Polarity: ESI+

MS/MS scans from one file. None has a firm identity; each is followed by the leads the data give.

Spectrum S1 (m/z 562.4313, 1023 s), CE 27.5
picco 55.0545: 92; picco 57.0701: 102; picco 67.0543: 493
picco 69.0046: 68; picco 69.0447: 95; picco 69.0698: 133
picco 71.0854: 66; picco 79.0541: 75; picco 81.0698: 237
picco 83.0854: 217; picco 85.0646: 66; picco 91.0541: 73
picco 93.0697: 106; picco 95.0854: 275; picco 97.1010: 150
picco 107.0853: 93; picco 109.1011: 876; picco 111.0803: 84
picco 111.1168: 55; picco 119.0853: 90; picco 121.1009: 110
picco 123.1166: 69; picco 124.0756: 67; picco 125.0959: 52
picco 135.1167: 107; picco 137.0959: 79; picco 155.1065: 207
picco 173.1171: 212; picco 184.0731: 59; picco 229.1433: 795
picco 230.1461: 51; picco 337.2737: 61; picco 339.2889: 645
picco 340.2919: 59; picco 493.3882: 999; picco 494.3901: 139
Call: Best ion formula, uncertain: C30H60NO8+.
Peak formulas, by exact mass: 339.2889 = C21H39O3+ | 229.1433 = C12H21O4+ | 173.1171 = C9H17O3+ | 155.1065 = C9H15O2+ | 137.0959 = C9H13O+ | 135.1167 = C10H15+ | 125.0959 = C8H13O+ | 119.0853 = C9H11+ | 111.1168 = C8H15+ | 111.0803 = C7H11O+ | 109.1011 = C8H13+ | 107.0853 = C8H11+ | 97.1010 = C7H13+ | 95.0854 = C7H11+ | 93.0697 = C7H9+ | 91.0541 = C7H7+ | 85.0646 = C5H9O+ | 83.0854 = C6H11+ | 81.0698 = C6H9+ | 79.0541 = C6H7+ | 71.0854 = C5H11+ | 69.0698 = C5H9+ | 67.0543 = C5H7+ | 57.0701 = C4H9+ | 55.0545 = C4H7+

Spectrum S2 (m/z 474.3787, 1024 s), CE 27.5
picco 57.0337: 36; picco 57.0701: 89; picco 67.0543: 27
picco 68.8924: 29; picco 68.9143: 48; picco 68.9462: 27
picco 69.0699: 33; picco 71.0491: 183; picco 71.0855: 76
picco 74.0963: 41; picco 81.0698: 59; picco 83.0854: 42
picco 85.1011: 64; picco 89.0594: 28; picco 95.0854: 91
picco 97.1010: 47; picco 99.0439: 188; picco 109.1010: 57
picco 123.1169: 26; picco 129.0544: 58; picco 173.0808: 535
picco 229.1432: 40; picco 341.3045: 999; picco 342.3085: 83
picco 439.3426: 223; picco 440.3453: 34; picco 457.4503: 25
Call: Best ion formula, uncertain: C26H52NO6+.
Peak formulas, by exact mass: 439.3426 = C26H47O5+ (loss of H2O + NH3) | 341.3045 = C21H41O3+ | 229.1432 = C12H21O4+ | 173.0808 = C8H13O4+ | 129.0544 = C6H9O3+ | 109.1010 = C8H13+ | 99.0439 = C5H7O2+ | 97.1010 = C7H13+ | 95.0854 = C7H11+ | 85.1011 = C6H13+ | 83.0854 = C6H11+ | 81.0698 = C6H9+ | 71.0855 = C5H11+ | 71.0491 = C4H7O+ | 57.0701 = C4H9+

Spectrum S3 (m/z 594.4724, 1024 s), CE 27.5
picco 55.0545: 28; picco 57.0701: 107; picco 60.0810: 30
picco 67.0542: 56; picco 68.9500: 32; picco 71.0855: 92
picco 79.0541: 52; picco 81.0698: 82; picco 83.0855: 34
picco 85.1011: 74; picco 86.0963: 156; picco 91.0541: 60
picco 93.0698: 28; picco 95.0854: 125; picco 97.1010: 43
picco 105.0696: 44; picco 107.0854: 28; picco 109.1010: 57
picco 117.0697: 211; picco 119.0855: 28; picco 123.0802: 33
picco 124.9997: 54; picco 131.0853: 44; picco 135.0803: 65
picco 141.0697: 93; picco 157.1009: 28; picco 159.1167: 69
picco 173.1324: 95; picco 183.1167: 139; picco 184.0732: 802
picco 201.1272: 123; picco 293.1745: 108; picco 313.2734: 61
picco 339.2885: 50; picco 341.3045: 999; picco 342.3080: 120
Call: Fragments with one fitting formula: 173.1324 C13H17+, 159.1167 C12H15+, 141.0697 C11H9+, 135.0803 C9H11O+, 117.0697 C9H9+, 109.1010 C8H13+, 95.0854 C7H11+, 91.0541 C7H7+, 86.0963 C5H12N+, 85.1011 C6H13+, 81.0698 C6H9+, 79.0541 C6H7+, 71.0855 C5H11+, 67.0542 C5H7+, 57.0701 C4H9+.

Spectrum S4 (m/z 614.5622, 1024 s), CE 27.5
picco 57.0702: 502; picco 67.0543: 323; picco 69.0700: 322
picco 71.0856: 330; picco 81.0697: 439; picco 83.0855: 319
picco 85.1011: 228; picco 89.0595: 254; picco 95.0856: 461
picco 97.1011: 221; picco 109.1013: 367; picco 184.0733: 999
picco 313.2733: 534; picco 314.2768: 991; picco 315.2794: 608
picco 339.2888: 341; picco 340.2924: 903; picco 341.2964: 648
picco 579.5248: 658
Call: Mass differences fit H2O + NH3 to 579.5248. Fragments with one fitting formula: 109.1013 C8H13+, 97.1011 C7H13+, 95.0856 C7H11+, 89.0595 C4H9O2+, 85.1011 C6H13+, 83.0855 C6H11+, 81.0697 C6H9+, 71.0856 C5H11+, 69.0700 C5H9+, 67.0543 C5H7+, 57.0702 C4H9+. Commonly read as 89.0595 (polyethylene glycol unit), though other structures fit.

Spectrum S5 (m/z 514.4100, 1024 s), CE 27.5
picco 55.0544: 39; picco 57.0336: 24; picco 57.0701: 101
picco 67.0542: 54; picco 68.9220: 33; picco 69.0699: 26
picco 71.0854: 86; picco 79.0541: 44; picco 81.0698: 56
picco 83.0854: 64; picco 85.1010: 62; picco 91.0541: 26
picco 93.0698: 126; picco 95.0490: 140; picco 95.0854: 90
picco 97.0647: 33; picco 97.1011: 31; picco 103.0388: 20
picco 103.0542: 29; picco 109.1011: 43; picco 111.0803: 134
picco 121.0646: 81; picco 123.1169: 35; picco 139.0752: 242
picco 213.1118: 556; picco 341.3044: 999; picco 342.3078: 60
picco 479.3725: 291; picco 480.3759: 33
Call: Best ion formula, uncertain: C29H56NO6+.
Peak formulas, by exact mass: 479.3725 = C29H51O5+ (loss of H2O + NH3) | 341.3044 = C21H41O3+ | 213.1118 = C11H17O4+ | 139.0752 = C8H11O2+ | 121.0646 = C8H9O+ | 111.0803 = C7H11O+ | 109.1011 = C8H13+ | 95.0854 = C7H11+ | 95.0490 = C6H7O+ | 93.0698 = C7H9+ | 85.1010 = C6H13+ | 83.0854 = C6H11+ | 81.0698 = C6H9+ | 79.0541 = C6H7+ | 71.0854 = C5H11+ | 67.0542 = C5H7+ | 57.0701 = C4H9+

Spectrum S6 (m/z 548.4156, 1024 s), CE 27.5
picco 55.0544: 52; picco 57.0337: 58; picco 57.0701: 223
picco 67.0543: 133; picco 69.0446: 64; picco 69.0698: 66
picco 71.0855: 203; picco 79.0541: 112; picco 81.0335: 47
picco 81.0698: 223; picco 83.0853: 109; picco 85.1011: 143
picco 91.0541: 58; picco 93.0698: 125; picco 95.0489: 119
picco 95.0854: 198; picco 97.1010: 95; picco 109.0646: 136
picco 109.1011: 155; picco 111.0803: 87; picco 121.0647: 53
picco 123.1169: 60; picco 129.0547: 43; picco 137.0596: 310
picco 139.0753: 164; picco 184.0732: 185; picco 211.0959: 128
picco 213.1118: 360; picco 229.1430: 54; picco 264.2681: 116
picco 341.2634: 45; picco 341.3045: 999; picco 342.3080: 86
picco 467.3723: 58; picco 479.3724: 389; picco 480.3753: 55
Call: Candidate ion formulas, none certain: C29H58NO8+ (score 0.82, explains 100%). Assuming C29H58NO8+: fragments: 467.3723 C28H51O5+, 341.3045 C21H41O3+, 264.2681 C18H34N+, 229.1430 C12H21O4+, 213.1118 C11H17O4+, 211.0959 C11H15O4+, 139.0753 C8H11O2+, 137.0596 C8H9O2+, 129.0547 C6H9O3+, 121.0647 C8H9O+, 111.0803 C7H11O+, 109.1011 C8H13+, 109.0646 C7H9O+, 97.1010 C7H13+, 95.0854 C7H11+, 95.0489 C6H7O+, 93.0698 C7H9+, 91.0541 C7H7+, 85.1011 C6H13+, 83.0853 C6H11+, 81.0698 C6H9+, 81.0335 C5H5O+, 79.0541 C6H7+, 71.0855 C5H11+, 69.0698 C5H9+, 67.0543 C5H7+, 57.0701 C4H9+, 57.0337 C3H5O+, 55.0544 C4H7+.

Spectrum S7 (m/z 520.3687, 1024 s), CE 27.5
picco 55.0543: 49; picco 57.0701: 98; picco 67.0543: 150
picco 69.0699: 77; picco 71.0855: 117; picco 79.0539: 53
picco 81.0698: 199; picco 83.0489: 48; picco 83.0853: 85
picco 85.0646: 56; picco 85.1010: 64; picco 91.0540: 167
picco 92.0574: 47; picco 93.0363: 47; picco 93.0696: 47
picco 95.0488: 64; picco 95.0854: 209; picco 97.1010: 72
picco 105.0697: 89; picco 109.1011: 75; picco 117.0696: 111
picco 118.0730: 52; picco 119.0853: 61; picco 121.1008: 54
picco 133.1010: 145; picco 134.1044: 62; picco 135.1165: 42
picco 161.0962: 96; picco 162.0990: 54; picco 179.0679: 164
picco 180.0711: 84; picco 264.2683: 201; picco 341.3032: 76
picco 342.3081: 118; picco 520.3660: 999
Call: Fragments with one fitting formula: 135.1165 C10H15+, 133.1010 C10H13+, 119.0853 C9H11+, 117.0696 C9H9+, 109.1011 C8H13+, 105.0697 C8H9+, 97.1010 C7H13+, 95.0854 C7H11+, 95.0488 C6H7O+, 93.0696 C7H9+, 91.0540 C7H7+, 85.1010 C6H13+, 85.0646 C5H9O+, 83.0853 C6H11+, 83.0489 C5H7O+, 81.0698 C6H9+, 79.0539 C6H7+, 71.0855 C5H11+, 69.0699 C5H9+, 67.0543 C5H7+, 57.0701 C4H9+, 55.0543 C4H7+. Commonly read as 91.0540 (benzyl or tropylium), though other structures fit.

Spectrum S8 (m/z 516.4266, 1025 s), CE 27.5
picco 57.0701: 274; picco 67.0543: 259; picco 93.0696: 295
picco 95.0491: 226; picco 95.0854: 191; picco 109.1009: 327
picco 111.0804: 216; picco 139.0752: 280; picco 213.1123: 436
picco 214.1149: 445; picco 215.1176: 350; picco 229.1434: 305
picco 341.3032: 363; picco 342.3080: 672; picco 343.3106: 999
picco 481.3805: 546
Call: Fragments with one fitting formula: 139.0752 C8H11O2+, 111.0804 C7H11O+, 109.1009 C8H13+, 95.0854 C7H11+, 95.0491 C6H7O+, 93.0696 C7H9+, 67.0543 C5H7+, 57.0701 C4H9+.
